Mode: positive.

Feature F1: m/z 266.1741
266.1737(100)(C15H24NO3+ (precursor)) 111.0435(11)(C6H7O2+ (C9H17NO lost)) 124.0751(10)(C7H10NO+ (C8H14O2 lost)) 248.0882(4) 248.1264(4) 198.1114(4)(C10H16NO3+ (C5H8 lost)) 86.0959(3)(C5H12N+ (C10H12O3 lost)) 249.0855(3) 234.1140(3) 220.0948(3)
Call: Ion formula probably C15H24NO3+. Estimated probability 0.76. Observed at 200 s.

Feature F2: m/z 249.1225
249.1222(100)(C13H17N2O3+ (precursor)) 231.1483(8) 231.1116(7)(C13H15N2O2+ (H2O lost)) 203.1185(4) 217.0968(3)(C12H13N2O2+ (CH4O lost)) 205.1326(3)(C12H17N2O+ (CO2 lost)) 86.0960(2)(C5H12N+ (C8H5NO3 lost)) 189.1031(1) 221.1277(1)(C12H17N2O2+ (CO lost)) 231.0774(1)
Call: Ion formula C13H17N2O3+; adduct and structure open. Estimated probability 1.00. Observed at 200 s.

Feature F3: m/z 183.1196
183.1194(100)(C11H19S+ (precursor)) 127.0569(59)(C7H11S+ (C4H8 lost)) 87.0258(47)(C4H7S+ (C7H12 lost)) 101.0414(13)(C5H9S+ (C6H10 lost)) 81.0695(8)(C6H9+ (C5H10S lost)) 93.0694(7)(C7H9+ (C4H10S lost)) 155.9739(6) 95.0850(4)(C7H11+ (C4H8S lost)) 113.0413(4)(C6H9S+ (C5H10 lost)) 177.9555(3)
Call: Ion formula probably C11H19S+. This scan alone may not settle the call. Estimated probability 0.75. Observed at 203 s.

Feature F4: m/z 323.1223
323.1221(100)(C15H19N2O6+ (precursor)) 305.1112(33)(C15H17N2O5+ (H2O lost)) 305.1476(20) 277.1159(13) 291.0965(8)(C14H15N2O5+ (CH4O lost)) 86.0960(8)(C5H12N+) 287.1006(7)(C15H15N2O4+ (2 H2O lost)) 89.0592(7)(C4H9O2+) 99.0435(7)(C5H7O2+) 291.1329(6)
Call: Ion formula probably C15H19N2O6+. This scan alone may not settle the call. Estimated probability 0.79. Observed at 205 s.

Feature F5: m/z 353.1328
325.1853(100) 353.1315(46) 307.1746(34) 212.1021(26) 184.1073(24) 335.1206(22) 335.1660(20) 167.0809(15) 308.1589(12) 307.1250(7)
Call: Ion formula probably C16H21N2O7+. This scan alone may not settle the call. Observed at 205 s.

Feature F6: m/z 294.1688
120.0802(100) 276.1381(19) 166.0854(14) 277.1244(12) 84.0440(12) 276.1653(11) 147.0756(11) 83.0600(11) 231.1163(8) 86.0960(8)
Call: Formula candidates: C16H24NO4+ 0.24. By mass alone: 120.0802 C8H10N+, 86.0960 C5H12N+, 84.0440 C4H6NO+, 83.0600 C4H7N2+. Often a marker: 120.0802 (phenylalanine immonium); isomers are possible. Observed at 207 s.

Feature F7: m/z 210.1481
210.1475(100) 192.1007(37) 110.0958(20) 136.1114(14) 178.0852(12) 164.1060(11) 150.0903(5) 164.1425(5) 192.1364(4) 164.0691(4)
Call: Ion formula C12H20NO2+; adduct and structure open. Observed at 207 s.

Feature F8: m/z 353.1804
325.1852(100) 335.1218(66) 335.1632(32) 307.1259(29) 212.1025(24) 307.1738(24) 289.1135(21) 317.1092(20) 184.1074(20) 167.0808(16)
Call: Losses from the precursor: CO to 325.1852, CH2O2 to 307.1738. Observed at 207 s.

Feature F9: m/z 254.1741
254.1734(100)(C14H24NO3+ (precursor)) 236.0899(4) 236.1633(4)(C14H22NO2+ (H2O lost)) 222.0749(3) 236.1264(3) 208.1318(3)(C12H18NO2+ (C2H6O lost)) 208.0955(2) 194.1156(2) 180.1010(2)(C10H14NO2+ (C4H10O lost)) 194.0797(2)
Call: Ion formula C14H24NO3+; adduct and structure open. This ion alone may not settle the call. Estimated probability 0.93. Observed at 208 s.

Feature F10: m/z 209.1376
59.0491(100)(C3H7O+ (C6H14O4 lost)) 103.0748(77)(C5H11O2+ (C4H10O3 lost)) 89.0592(54)(C4H9O2+ (C5H12O3 lost)) 133.0853(12)(C6H13O3+ (C3H8O2 lost)) 81.0695(8)(C6H9+ (C3H12O5 lost)) 86.0960(7) 191.1166(7) 203.9373(6) 149.0594(5) 96.0803(5)
Call: Likely COCCOCCOCCOCCO (C9H20O5, [M+H]+). Class: Organooxygen compounds. Estimated probability 0.80. Observed at 211 s.
Possible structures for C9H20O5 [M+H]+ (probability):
- 0.80 COCCOCCOCCOCCO
- 0.20 not listed

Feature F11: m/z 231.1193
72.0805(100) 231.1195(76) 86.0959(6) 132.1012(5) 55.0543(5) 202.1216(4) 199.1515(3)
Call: Ion formula C9H20NaO5+; adduct and structure open. This ion alone may not settle the call. Some main peaks are unassigned, so the spectrum may be mixed. Observed at 212 s.

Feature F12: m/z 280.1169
280.1171(100)(C14H18NO5+ (precursor)) 262.1051(76) 248.0899(36)(C13H14NO4+ (CH4O lost)) 234.1109(16)(C13H16NO3+ (CH2O2 lost)) 202.0851(15)(C12H12NO2+ (C2H6O3 lost)) 164.1425(14)(C11H18N+ (C3O5 lost)) 220.0954(12)(C12H14NO3+ (C2H4O2 lost)) 86.0960(10)(C5H12N+ (C9H6O5 lost)) 188.0695(9)(C11H10NO2+ (C3H8O3 lost)) 174.0901(9)(C11H12NO+ (C3H6O4 lost))
Call: Ion formula C14H18NO5+; adduct and structure open. Estimated probability 1.00. Observed at 212 s.

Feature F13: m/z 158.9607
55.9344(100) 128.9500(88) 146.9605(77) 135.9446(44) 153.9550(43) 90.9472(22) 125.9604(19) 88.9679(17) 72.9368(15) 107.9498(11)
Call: Likely inorganic or metal-containing ion. Estimated probability 0.80. Observed at 213 s.

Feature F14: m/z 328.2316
89.0592(100)(C4H9O2+) 283.1738(93)(C12H27O7+ (C2H7N lost)) 133.0853(72)(C6H13O3+ (C8H21NO4 lost)) 177.1113(25)(C8H17O4+ (C6H17NO3 lost)) 310.1272(10) 72.0804(8) 257.1847(8) 86.0959(8) 310.1647(7) 70.0648(7)
Call: [M+NH4]+ of C14H30O7; best candidate, uncertain: CCOCCOCCOCCOCCOCCOCCO. Class: Organooxygen compounds. Estimated probability 0.59. Observed at 213 s.
Possible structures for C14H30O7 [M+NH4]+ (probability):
- 0.59 CCOCCOCCOCCOCCOCCOCCO
- 0.41 not listed

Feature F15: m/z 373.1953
373.1973(100)(C17H29N2O7+ (precursor)) 285.1429(30)(C13H21N2O5+ (C4H8O2 lost)) 358.1715(11)(C16H26N2O7+•) 86.0960(8)(C5H12N+) 72.0805(6)(C4H10N+) 161.0912(6)(C6H13N2O3+) 144.0648(5)(C6H10NO3+) 70.0649(4)(C4H8N+) 84.0804(3)(C5H10N+) 84.0440(3)(C4H6NO+)
Call: Ion formula probably C17H29N2O7+. This scan alone may not settle the call. Estimated probability 0.54. Observed at 214 s.

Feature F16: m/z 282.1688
282.1690(100)(C15H24NO4+ (precursor)) 264.1224(6) 208.1323(5)(C12H18NO2+ (C3H6O2 lost)) 264.0856(4) 264.1585(3)(C15H22NO3+ (H2O lost)) 236.0898(2) 86.0958(2)(C5H12N+ (C10H12O4 lost)) 246.1095(2) 120.0801(2)(C8H10N+ (C7H14O4 lost)) 250.1050(2)
Call: C15H24NO4+; most likely C15H23NO4 as [M+H]+. No structure assigned. Estimated probability 0.81. Observed at 215 s.

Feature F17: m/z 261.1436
86.0960(100)(C5H12N+ (C6H9NO5 lost)) 132.1012(95)(C6H14NO2+ (C5H7NO3 lost)) 72.0805(53)(C4H10N+ (C7H11NO5 lost)) 84.0440(48)(C4H6NO+ (C7H15NO4 lost)) 243.1133(26) 198.1115(18)(C10H16NO3+ (CH5NO2 lost)) 130.0491(17)(C5H8NO3+ (C6H13NO2 lost)) 102.0908(16)(C5H12NO+ (C6H9NO4 lost)) 244.1161(15)(C11H18NO5+ (NH3 lost)) 215.1063(12)
Call: [M+H]+ of C11H20N2O5; a weak lead is gamma-Glutamylleucine, CC(C)CC(NC(=O)CCC(N)C(=O)O)C(=O)O or something close to it. Class: Carboxylic acids and derivatives. Estimated probability 0.51. Observed at 219 s.

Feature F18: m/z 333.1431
333.1430(100)(C17H21N2O5+ (precursor)) 301.1164(40)(C16H17N2O4+ (CH4O lost)) 315.1317(30)(C17H19N2O4+ (H2O lost)) 283.1061(8)(C16H15N2O3+ (CH6O2 lost)) 241.0979(5) 273.1226(4)(C15H17N2O3+ (C2H4O2 lost)) 242.1031(4) 255.1123(3)(C15H15N2O2+ (C2H6O3 lost)) 287.1353(3) 315.0942(3)
Call: C17H21N2O5+; most likely C17H20N2O5 as [M+H]+. No structure assigned. Estimated probability 0.84. Observed at 219 s.

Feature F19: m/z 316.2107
216.1220(100)(C10H18NO4+ (C6H12O lost)) 316.2115(98)(C16H30NO5+ (precursor)) 176.0910(27)(C7H14NO4+ (C9H16O lost)) 159.0644(23)(C7H11O4+ (C9H19NO lost)) 85.0643(8)(C5H9O+) 115.0384(7)(C5H7O3+) 84.0804(6)(C5H10N+) 86.0960(6)(C5H12N+) 123.1163(6)(C9H15+ (C7H15NO5 lost)) 102.0908(6)(C5H12NO+)
Call: [M+H]+ of C16H29NO5; best candidate, uncertain: COC(=O)CCC(=O)OCCN1C(C)(C)CC(O)CC1(C)C. Estimated probability 0.65. Observed at 220 s.
Possible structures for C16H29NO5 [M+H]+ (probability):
- 0.65 COC(=O)CCC(=O)OCCN1C(C)(C)CC(O)CC1(C)C
- 0.06 C=C(CC(=O)OC)OOCCN1C(C)(C)CC(O)CC1(C)C
- 0.03 COC(=O)CCC(=O)OCCN1C(C)(C)CCC(O)C1(C)C
- 0.26 not listed

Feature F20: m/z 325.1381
325.1375(100)(C15H21N2O6+ (precursor)) 307.1264(39) 293.1118(14)(C14H17N2O5+ (CH4O lost)) 279.1319(12)(C14H19N2O4+ (CH2O2 lost)) 308.1102(12) 280.1167(10)(C14H18NO5+ (CH3NO lost)) 265.1170(9)(C13H17N2O4+ (C2H4O2 lost)) 307.1647(9) 136.0752(9)(C8H10NO+ (C7H11NO5 lost)) 261.1241(8)
Call: Ion formula C15H21N2O6+; adduct and structure open. Estimated probability 0.99. Observed at 224 s.

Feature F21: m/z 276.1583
276.1582(100)(C16H22NO3+ (precursor)) 258.1505(4) 206.1166(3)(C12H16NO2+ (C4H6O lost)) 120.0801(2)(C8H10N+ (C8H12O3 lost)) 86.0960(2)(C5H12N+ (C11H10O3 lost)) 216.1001(1) 226.8923(1) 146.0953(1)(C10H12N+ (C6H10O3 lost)) 258.0385(1) 230.1153(1)
Call: Ion formula probably C16H22NO3+. Estimated probability 0.82. Observed at 225 s.

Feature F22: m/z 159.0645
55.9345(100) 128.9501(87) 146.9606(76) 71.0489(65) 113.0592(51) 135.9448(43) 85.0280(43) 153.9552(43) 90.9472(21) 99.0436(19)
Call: Losses from the precursor: CH2O2 to 113.0592, C2H4O2 to 99.0436. By mass alone: 85.0280 C4H5O2+, 71.0489 C4H7O+. Observed at 226 s.

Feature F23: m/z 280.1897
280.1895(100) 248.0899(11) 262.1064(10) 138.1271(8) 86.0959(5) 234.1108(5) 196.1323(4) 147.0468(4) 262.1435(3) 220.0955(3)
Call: Ion formula probably C16H26NO3+. Observed at 226 s.

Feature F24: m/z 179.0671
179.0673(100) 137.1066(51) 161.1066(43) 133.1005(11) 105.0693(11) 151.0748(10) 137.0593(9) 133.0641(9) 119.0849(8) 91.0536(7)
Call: Ion formula C8H12NaO3+; adduct and structure open. This ion alone may not settle the call. Observed at 229 s.

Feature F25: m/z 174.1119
146.0593(100) 139.0747(43)(C8H11O2+ (H2O + NH3 lost)) 157.0851(22)(C8H13O3+ (NH3 lost)) 111.0799(19)(C7H11O+ (CH5NO2 lost)) 93.0694(18)(C7H9+ (CH7NO3 lost)) 97.0643(16)(C6H9O+ (C2H7NO2 lost)) 79.0539(6)(C6H7+ (C2H9NO3 lost)) 121.0642(4) 100.1115(2) 128.0485(2)
Call: C8H16NO3+; most likely C8H12O3 as [M+NH4]+. No structure assigned. Estimated probability 0.95. Observed at 231 s.

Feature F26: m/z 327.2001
89.0592(100)(C4H9O2+) 133.0853(43)(C6H13O3+ (C8H18O5 lost)) 327.1966(27)(C14H31O8+ (precursor)) 177.1114(8)(C8H17O4+ (C6H14O4 lost)) 309.1444(5) 309.1058(5) 263.0921(3) 86.0959(3) 87.0437(3) 310.1279(3)
Call: [M+H]+ of C14H30O8; a weak lead is heptaethylene glycol, OCCOCCOCCOCCOCCOCCOCCO or something close to it. Estimated probability 0.68. Observed at 234 s.
Possible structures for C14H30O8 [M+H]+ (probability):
- 0.13 heptaethylene glycol, OCCOCCOCCOCCOCCOCCOCCO
- 0.87 not listed

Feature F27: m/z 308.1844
308.1841(100)(C17H26NO4+ (precursor)) 290.1024(4) 86.0959(4)(C5H12N+) 290.1397(4) 262.1074(3) 120.0802(3)(C8H10N+ (C9H16O4 lost)) 84.0803(2)(C5H10N+) 290.1744(2)(C17H24NO3+ (H2O lost)) 70.0649(2)(C4H8N+) 248.0878(2)
Call: C17H26NO4+; most likely C17H25NO4 as [M+H]+. No structure assigned. This scan alone may not settle the call. Estimated probability 0.72. Observed at 237 s.

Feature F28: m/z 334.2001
334.1996(100)(C19H28NO4+ (precursor)) 130.0856(4)(C6H12NO2+) 316.1197(2) 316.1607(2) 86.0959(2)(C5H12N+) 70.0649(2)(C4H8N+) 316.1930(2) 298.1777(1) 317.1122(1) 288.1255(1)
Call: Ion formula probably C19H28NO4+. Estimated probability 0.87. Observed at 239 s.
Possible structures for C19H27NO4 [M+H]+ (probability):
- 0.24 Drotebanol, COc1ccc2c(c1OC)C13CCN(C)C(C2)C1(O)CCC(O)C3
- 0.76 not listed

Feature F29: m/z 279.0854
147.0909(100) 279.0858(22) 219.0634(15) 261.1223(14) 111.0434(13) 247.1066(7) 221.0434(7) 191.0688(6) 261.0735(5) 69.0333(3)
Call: Ion formula C14H15O6+; adduct and structure open. This scan alone may not settle the call. Observed at 239 s.

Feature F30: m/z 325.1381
325.1374(100)(C15H21N2O6+ (precursor)) 307.1264(44) 293.1118(30)(C14H17N2O5+ (CH4O lost)) 265.1172(19)(C13H17N2O4+ (C2H4O2 lost)) 279.1342(17)(C14H19N2O4+ (CH2O2 lost)) 307.1645(14) 86.0960(14)(C5H12N+) 136.0749(12)(C8H10NO+ (C7H11NO5 lost)) 308.1113(12)(C15H18NO6+ (NH3 lost)) 112.0751(12)(C6H10NO+)
Call: C15H21N2O6+; most likely C15H20N2O6 as [M+H]+. No structure assigned. This scan alone may not settle the call. Estimated probability 0.78. Observed at 245 s.

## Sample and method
Source given for the study: environmental samples
Method: laboratory 16
Material: algae extract 15% in marine DOM
Extract: PPL solid-phase extraction
Study: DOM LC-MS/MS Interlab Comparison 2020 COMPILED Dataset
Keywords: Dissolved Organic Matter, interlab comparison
